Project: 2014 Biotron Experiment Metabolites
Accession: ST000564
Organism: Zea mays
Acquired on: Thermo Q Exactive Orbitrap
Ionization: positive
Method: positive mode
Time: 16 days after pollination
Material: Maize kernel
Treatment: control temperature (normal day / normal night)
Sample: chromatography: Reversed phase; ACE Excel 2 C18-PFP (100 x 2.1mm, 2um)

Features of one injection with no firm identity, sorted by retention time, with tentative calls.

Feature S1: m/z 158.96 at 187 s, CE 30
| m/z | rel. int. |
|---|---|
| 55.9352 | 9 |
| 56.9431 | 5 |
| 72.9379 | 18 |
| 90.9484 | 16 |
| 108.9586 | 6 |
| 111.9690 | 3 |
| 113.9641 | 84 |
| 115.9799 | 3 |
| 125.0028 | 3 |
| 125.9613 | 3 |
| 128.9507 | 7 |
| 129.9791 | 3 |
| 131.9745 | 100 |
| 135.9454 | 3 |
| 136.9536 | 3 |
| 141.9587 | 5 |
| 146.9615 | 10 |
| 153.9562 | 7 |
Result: Reads as inorganic or metal-containing ion.

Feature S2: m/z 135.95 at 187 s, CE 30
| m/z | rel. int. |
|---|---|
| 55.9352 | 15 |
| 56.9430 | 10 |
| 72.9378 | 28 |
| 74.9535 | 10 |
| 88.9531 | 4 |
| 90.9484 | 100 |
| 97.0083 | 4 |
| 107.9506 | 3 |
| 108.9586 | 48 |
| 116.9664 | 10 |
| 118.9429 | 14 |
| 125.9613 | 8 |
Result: Reads as inorganic or metal-containing ion.

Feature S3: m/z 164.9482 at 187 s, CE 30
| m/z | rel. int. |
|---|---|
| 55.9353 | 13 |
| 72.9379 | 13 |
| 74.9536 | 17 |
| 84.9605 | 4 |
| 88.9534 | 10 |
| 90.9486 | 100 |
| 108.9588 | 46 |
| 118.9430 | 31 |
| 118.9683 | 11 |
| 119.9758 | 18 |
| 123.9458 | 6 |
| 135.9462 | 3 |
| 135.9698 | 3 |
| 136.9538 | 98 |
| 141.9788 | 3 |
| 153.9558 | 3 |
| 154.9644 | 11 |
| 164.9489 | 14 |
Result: Reads as inorganic or metal-containing ion.

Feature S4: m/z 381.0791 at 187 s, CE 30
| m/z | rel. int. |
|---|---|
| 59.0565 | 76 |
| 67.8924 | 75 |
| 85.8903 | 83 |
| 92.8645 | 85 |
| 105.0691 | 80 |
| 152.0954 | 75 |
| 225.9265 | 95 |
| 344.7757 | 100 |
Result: Reads as inorganic or metal-containing ion.

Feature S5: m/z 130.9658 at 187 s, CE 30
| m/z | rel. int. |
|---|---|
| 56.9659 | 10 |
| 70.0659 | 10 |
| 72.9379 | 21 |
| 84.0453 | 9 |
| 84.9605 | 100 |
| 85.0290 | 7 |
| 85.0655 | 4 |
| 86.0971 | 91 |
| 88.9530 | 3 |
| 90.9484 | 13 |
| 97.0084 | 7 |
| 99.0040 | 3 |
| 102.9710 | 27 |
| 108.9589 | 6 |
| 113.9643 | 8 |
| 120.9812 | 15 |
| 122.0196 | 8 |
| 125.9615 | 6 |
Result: Reads as inorganic or metal-containing ion. A better scan would help confirm this.

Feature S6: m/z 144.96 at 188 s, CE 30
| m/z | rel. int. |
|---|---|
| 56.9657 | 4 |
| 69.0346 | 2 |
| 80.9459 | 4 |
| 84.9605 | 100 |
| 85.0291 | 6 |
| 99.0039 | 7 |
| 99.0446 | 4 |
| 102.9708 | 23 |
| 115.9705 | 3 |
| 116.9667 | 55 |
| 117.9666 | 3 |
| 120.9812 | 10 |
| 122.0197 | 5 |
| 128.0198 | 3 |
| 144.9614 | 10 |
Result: Reads as inorganic or metal-containing ion.

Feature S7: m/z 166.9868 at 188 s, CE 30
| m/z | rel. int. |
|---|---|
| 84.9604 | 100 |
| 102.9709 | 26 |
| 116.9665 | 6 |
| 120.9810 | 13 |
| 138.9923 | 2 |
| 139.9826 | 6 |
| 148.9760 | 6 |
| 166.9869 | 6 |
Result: Reads as inorganic or metal-containing ion.

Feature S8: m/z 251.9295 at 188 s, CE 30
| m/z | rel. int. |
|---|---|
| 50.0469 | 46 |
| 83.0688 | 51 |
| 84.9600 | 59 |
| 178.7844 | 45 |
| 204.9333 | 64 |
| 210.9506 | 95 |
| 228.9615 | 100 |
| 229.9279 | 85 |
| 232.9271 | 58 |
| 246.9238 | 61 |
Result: Reads as inorganic or metal-containing ion.

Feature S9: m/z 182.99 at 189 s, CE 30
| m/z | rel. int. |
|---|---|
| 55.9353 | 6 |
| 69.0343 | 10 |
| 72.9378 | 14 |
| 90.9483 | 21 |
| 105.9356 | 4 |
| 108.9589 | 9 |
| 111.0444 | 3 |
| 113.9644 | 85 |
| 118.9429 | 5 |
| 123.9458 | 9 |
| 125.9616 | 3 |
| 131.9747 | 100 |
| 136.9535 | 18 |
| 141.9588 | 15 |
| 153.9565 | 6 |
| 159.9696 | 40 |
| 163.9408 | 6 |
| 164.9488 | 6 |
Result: Reads as inorganic or metal-containing ion.

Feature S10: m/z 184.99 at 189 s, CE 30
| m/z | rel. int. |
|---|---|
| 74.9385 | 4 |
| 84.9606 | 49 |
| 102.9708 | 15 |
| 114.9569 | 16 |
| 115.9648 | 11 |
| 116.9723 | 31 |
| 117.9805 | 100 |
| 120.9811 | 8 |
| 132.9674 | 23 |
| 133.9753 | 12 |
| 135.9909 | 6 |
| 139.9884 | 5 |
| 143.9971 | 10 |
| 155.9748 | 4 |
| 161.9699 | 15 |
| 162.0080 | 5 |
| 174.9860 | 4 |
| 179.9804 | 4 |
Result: Reads as inorganic or metal-containing ion.

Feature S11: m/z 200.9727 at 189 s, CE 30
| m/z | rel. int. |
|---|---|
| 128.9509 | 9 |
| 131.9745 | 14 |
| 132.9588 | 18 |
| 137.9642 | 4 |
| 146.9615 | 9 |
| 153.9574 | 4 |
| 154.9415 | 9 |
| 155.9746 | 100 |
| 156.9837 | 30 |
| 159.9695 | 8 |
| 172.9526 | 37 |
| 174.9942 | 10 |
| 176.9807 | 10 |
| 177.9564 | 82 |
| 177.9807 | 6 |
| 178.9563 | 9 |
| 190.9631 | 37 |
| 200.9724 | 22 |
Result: Reads as inorganic or metal-containing ion.

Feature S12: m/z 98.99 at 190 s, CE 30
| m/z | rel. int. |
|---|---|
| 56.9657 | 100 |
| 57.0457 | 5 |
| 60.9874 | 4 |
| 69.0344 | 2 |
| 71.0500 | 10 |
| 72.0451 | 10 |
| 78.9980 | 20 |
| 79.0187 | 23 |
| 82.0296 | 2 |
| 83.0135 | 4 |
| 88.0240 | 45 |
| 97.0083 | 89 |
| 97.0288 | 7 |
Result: No annotation.

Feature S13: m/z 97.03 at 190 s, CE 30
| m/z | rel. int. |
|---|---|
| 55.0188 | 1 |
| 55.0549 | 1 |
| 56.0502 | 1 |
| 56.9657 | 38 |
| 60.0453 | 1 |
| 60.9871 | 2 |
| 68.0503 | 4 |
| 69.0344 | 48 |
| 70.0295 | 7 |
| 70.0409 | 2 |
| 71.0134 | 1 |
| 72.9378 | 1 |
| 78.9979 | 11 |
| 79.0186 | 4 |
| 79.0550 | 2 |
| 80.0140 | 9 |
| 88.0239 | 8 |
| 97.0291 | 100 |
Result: Fragments with one fitting formula: 79.0186 C5H3O+, 69.0344 C4H5O+.

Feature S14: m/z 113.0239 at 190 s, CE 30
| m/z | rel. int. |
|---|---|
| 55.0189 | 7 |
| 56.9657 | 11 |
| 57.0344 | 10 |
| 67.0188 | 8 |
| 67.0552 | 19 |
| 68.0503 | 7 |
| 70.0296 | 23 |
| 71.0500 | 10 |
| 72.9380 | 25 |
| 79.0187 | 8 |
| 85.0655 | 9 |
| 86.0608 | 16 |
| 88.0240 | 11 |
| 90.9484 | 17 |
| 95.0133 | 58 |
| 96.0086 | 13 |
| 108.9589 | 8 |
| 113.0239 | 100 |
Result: Fragments with one fitting formula: 95.0133 C5H3O2+, 79.0187 C5H3O+, 67.0188 C4H3O+, 57.0344 C3H5O+, 55.0189 C3H3O+. The spectrum may be mixed.

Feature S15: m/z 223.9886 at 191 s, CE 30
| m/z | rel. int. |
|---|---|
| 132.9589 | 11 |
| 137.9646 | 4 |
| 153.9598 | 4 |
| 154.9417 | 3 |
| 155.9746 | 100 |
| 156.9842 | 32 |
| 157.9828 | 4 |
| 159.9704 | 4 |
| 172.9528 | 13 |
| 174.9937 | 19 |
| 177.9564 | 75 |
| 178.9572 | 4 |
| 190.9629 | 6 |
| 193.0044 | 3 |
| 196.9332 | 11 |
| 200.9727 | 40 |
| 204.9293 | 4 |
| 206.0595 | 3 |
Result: Reads as inorganic or metal-containing ion.
